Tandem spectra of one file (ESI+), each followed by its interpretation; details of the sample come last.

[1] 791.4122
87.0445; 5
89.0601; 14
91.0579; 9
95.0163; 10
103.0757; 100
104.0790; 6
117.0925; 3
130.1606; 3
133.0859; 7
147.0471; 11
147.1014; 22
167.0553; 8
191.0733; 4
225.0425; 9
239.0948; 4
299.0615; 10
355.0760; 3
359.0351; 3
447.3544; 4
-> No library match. No confident formula. Fragments with one fitting formula: 89.0601 C4H9O2+, 87.0445 C4H7O2+. It comes off at 10.5 min.

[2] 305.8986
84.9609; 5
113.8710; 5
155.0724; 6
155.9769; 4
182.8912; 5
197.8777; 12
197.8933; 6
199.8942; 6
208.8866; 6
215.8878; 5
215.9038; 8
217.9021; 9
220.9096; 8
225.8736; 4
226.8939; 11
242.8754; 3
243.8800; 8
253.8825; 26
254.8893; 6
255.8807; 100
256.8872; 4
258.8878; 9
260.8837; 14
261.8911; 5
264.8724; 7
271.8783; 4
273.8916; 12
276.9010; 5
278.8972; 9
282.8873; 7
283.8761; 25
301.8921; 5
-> Likely inorganic or metal-containing ion. It comes off at 11.0 min.

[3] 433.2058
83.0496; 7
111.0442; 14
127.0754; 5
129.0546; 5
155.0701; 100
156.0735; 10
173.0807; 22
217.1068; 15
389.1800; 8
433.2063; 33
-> Fragment formulas: 217.1068 C10H17O5+, 129.0546 C6H9O3+, 111.0442 C6H7O2+, 83.0496 C5H7O+. [M+H]+ of C20H32O10; best candidate, uncertain: 1,4,7,14,17,20-hexaoxacyclohexacosane-8,13,21,26-tetrone, O=C1CCCCC(=O)OCCOCCOC(=O)CCCCC(=O)OCCOCCO1. It comes off at 10.8 min.
Possible structures for C20H32O10 [M+H]+ (probability): 0.67 1,4,7,14,17,20-hexaoxacyclohexacosane-8,13,21,26-tetrone, O=C1CCCCC(=O)OCCOCCOC(=O)CCCCC(=O)OCCOCCO1; 0.33 none of these

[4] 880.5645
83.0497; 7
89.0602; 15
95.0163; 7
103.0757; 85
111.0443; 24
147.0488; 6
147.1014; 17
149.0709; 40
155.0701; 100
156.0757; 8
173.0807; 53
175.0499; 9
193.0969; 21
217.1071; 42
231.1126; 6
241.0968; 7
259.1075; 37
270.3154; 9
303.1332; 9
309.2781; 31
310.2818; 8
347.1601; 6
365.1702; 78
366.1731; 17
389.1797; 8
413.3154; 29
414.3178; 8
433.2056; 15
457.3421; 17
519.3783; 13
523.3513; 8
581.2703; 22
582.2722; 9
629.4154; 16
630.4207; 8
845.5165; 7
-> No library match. No confident formula. Fragments with one fitting formula: 89.0602 C4H9O2+, 83.0497 C5H7O+. It comes off at 8.3 min.

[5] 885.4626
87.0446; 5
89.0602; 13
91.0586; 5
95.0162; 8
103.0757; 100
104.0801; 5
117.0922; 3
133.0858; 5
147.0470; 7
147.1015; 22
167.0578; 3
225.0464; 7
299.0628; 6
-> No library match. No confident formula. Fragments with one fitting formula: 89.0602 C4H9O2+, 87.0446 C4H7O2+. It comes off at 10.7 min.

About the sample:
Source: Homo sapiens
Mass spectrometer: Q Exactive
Study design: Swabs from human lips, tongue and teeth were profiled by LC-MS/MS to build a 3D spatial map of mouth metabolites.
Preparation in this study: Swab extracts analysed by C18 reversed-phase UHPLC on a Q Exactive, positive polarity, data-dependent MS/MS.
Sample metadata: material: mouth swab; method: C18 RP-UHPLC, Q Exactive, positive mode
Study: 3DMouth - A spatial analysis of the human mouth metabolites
